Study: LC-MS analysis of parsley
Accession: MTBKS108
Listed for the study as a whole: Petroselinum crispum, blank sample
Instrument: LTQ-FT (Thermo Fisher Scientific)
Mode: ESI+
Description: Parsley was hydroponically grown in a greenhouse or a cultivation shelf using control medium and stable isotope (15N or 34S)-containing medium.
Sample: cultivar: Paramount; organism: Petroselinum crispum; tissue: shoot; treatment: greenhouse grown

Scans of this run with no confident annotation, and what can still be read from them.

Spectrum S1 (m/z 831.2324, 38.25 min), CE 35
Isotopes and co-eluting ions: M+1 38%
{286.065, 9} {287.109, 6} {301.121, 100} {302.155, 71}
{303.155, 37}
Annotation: Best ion formula, uncertain: C39H43O20+. A better scan would help confirm this. Some main peaks are unassigned, so the spectrum may be mixed.

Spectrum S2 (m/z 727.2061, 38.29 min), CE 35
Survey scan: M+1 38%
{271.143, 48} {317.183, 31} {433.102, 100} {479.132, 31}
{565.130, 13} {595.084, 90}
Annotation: Tentative formulas, best first: C26H40N4O18P+ (score 0.11, explains 97%). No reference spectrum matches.

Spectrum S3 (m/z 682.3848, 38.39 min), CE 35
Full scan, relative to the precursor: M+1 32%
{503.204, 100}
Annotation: Tentative formulas, best first: C41H52N3O6+ (score 0.14, explains 95%). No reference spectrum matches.

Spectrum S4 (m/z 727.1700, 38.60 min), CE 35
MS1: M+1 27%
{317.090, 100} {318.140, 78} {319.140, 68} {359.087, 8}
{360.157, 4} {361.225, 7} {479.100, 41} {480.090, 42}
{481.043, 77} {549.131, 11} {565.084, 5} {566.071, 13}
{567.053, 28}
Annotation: Tentative formulas, best first: C25H36N4O19P+ (score 0.28, explains 98%). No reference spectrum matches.

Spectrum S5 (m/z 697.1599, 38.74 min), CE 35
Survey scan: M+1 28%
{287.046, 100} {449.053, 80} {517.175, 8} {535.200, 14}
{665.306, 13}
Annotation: Tentative formulas, best first: C24H34N4O18P+ (score 0.21, explains 76%). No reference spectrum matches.

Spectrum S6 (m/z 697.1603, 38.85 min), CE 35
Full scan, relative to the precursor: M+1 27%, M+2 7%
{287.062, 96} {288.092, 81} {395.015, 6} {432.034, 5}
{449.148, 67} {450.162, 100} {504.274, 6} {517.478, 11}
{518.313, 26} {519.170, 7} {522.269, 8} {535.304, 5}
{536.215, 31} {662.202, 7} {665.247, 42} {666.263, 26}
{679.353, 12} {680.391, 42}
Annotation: Best ion formula, uncertain: C30H33O19+.

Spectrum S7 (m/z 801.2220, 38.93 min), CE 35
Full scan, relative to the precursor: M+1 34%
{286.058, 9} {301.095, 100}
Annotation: The ion is C38H41O19+. A better scan would help confirm this. Some main peaks are unassigned, so the spectrum may be mixed.

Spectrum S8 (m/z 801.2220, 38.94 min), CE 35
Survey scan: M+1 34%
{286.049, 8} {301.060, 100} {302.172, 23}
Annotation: The ion is C38H41O19+. A better scan would help confirm this. Some main peaks are unassigned, so the spectrum may be mixed.

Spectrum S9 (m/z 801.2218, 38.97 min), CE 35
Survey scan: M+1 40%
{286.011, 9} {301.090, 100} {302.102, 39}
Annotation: The ion is C38H41O19+. A better scan would help confirm this.

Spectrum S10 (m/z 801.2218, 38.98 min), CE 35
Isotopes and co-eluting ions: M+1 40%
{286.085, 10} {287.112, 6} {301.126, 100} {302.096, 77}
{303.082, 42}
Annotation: The ion is C38H41O19+. A better scan would help confirm this.

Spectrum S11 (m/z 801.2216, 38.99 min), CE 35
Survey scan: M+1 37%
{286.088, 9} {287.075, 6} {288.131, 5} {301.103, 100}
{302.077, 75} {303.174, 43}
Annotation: The ion is C38H41O19+. A better scan would help confirm this.

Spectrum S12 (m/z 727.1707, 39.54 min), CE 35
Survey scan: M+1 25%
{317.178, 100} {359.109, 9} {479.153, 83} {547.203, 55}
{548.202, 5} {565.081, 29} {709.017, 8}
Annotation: Tentative formulas, best first: C23H41N2O20P2+ (score 0.09, explains 83%). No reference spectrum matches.

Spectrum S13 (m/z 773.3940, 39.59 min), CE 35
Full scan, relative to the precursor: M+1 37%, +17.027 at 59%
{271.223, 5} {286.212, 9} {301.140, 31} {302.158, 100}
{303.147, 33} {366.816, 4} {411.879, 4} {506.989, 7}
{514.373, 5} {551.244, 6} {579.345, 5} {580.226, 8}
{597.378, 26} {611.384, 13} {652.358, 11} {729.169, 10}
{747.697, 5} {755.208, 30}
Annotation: Best ion formula, uncertain: C38H61O16+. A better scan would help confirm this. Some main peaks are unassigned, so the spectrum may be mixed.

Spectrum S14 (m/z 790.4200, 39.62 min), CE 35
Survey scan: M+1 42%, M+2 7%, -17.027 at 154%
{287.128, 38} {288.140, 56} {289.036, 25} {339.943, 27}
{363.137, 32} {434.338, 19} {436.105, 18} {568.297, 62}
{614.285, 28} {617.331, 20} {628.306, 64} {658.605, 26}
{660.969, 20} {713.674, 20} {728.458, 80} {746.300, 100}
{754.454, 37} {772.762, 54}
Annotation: Best ion formula, uncertain: C38H64NO16+. Another ion of the same compound would help confirm this. Some main peaks are unassigned, so the spectrum may be mixed.

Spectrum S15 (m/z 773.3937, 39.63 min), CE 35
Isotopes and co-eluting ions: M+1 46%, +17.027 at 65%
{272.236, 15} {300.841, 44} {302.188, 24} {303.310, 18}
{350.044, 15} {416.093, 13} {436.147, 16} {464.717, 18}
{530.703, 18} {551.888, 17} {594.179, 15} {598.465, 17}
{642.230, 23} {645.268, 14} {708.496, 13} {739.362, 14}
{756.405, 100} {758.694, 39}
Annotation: Best ion formula, uncertain: C38H61O16+. A better scan would help confirm this. Some main peaks are unassigned, so the spectrum may be mixed.

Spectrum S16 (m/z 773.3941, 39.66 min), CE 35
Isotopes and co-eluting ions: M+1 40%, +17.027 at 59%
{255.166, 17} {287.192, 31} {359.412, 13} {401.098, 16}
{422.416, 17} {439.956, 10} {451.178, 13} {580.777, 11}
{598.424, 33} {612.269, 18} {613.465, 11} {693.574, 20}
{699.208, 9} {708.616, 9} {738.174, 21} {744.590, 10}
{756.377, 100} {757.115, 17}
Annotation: Best ion formula, uncertain: C38H61O16+. A better scan would help confirm this. Some main peaks are unassigned, so the spectrum may be mixed.

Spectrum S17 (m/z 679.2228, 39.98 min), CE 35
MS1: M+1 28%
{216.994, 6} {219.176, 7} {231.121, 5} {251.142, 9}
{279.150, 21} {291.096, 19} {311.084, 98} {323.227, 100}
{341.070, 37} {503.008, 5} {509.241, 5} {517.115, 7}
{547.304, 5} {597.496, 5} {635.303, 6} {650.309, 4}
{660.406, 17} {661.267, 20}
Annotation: Tentative formulas, best first: C40H34F3N2O3S+ (score 0.28, explains 68%). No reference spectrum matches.

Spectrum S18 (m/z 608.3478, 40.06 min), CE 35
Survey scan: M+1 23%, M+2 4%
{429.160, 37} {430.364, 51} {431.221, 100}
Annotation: No formula scored well. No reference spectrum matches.

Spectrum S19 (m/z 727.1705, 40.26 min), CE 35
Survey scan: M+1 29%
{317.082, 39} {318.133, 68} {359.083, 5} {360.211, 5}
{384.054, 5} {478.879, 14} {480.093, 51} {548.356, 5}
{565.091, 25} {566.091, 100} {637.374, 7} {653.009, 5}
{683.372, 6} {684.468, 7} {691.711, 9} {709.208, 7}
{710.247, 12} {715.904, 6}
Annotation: Tentative formulas, best first: C25H36N4O19P+ (score 0.19, explains 58%). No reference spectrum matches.

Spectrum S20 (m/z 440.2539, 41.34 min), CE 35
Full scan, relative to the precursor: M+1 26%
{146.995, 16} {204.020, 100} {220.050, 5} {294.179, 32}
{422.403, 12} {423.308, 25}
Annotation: Best ion formula, uncertain: C25H34N3O4+. A better scan would help confirm this.

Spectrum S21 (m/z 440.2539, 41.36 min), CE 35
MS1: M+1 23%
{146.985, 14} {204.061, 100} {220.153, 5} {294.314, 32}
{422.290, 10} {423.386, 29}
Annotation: Best ion formula, uncertain: C25H34N3O4+. A better scan would help confirm this. Some main peaks are unassigned, so the spectrum may be mixed.

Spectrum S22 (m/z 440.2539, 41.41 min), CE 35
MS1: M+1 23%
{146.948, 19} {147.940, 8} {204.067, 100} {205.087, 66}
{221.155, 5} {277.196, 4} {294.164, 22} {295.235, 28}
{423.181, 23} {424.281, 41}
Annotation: Best ion formula, uncertain: C25H34N3O4+. A better scan would help confirm this.
Peak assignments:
  277.196: C21H25+
  205.087: C12H13O3+
  204.067: C14H8N2+•

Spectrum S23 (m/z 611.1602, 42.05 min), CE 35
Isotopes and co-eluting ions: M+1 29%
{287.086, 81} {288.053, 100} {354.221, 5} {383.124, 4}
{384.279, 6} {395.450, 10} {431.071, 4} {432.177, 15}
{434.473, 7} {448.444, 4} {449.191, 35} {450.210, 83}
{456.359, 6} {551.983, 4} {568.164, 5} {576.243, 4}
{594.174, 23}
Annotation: Best ion formula, uncertain: C27H31O16+. A better scan would help confirm this. Some main peaks are unassigned, so the spectrum may be mixed.

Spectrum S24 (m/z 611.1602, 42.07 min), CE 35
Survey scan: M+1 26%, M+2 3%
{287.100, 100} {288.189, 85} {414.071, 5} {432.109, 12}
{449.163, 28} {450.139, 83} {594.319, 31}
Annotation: The ion is C27H31O16+. A better scan would help confirm this.
Peak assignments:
  450.139: C18H26O13+•
  288.189: C22H24+•

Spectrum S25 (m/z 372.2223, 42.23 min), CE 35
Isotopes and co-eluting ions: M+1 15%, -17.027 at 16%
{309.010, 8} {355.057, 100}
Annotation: Likely siloxane background ion. A better scan would help confirm this.
